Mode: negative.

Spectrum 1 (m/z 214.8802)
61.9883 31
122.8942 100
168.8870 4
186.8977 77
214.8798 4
Reads as inorganic or metal-containing ion. Estimated probability 0.80. RT 5.9 min. Energy setting: 57.

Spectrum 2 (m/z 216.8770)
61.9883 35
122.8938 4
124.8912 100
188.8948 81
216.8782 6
Reads as inorganic or metal-containing ion. Estimated probability 0.80. RT 5.9 min. Energy setting: 57.

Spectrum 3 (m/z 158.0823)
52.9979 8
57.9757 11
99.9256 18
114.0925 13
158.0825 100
The ion is C7H12NO3-. A better scan would help confirm this. RT 5.9 min. Energy setting: 57.

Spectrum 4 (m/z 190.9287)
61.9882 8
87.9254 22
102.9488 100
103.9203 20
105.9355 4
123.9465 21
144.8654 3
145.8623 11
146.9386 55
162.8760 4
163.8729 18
Reads as inorganic or metal-containing ion. Estimated probability 0.80. RT 5.9 min. Energy setting: 57.

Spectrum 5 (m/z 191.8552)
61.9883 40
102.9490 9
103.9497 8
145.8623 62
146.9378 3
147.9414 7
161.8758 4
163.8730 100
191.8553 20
Reads as inorganic or metal-containing ion. Estimated probability 0.80. RT 5.9 min. Energy setting: 57.

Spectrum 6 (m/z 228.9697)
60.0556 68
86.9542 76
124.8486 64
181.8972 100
Reads as inorganic or metal-containing ion. Estimated probability 0.65. RT 5.9 min. Energy setting: 57.

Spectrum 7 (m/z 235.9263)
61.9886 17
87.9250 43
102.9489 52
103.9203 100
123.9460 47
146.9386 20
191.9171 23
Reads as inorganic or metal-containing ion. Estimated probability 0.80. RT 5.9 min. Energy setting: 57.

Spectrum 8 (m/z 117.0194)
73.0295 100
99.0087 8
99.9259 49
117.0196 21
[M-H]- of C4H6O4, probably Succinic acid, O=C(O)CCC(=O)O. Estimated probability 0.75. RT 5.9 min. Energy setting: 57.
Fragment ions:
m/z 73.0295 C3H5O2- (loss of CO2)
m/z 99.0087 C4H3O3- (loss of H2O)
m/z 117.0196 precursor
Ranked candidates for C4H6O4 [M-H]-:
Succinic acid, O=C(O)CCC(=O)O 0.75
not listed 0.25

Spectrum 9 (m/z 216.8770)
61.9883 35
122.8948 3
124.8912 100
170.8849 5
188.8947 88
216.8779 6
Reads as inorganic or metal-containing ion. Estimated probability 0.80. RT 5.8 min. Energy setting: 57.

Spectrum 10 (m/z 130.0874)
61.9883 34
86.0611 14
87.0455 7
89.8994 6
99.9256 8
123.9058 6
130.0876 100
The ion is C6H12NO2-. RT 5.9 min. Energy setting: 57.

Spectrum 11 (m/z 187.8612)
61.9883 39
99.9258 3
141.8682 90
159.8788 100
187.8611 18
Reads as inorganic or metal-containing ion. Estimated probability 0.80. RT 5.9 min. Energy setting: 57.

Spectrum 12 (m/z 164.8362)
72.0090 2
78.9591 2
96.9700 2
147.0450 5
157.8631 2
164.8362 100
Reads as inorganic or metal-containing ion. Estimated probability 0.80. RT 5.9 min. Energy setting: 57.

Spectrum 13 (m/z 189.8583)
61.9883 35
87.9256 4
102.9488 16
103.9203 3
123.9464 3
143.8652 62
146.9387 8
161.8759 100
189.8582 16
Reads as inorganic or metal-containing ion. Estimated probability 0.80. RT 5.9 min. Energy setting: 57.

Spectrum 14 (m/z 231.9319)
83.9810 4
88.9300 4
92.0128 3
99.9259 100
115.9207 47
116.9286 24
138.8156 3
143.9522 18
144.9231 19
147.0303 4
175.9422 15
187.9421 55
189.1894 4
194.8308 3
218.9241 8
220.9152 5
Reads as inorganic or metal-containing ion. Estimated probability 0.80. RT 5.9 min. Energy setting: 57.

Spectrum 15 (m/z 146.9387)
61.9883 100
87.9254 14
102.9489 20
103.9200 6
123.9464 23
Reads as inorganic or metal-containing ion. Estimated probability 0.80. The spectrum may be mixed. RT 5.9 min. Energy setting: 57.

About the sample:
Source given for the study: Eggerthella lenta
Mass spectrometer: Thermo Q Exactive HF hybrid Orbitrap
Run details: arg group: HR; chromatography: HILIC; ACQUITY UPLC BEH Amide (150 x 2.1mm,1.7um); material: Bacterial culture supernatant
Title: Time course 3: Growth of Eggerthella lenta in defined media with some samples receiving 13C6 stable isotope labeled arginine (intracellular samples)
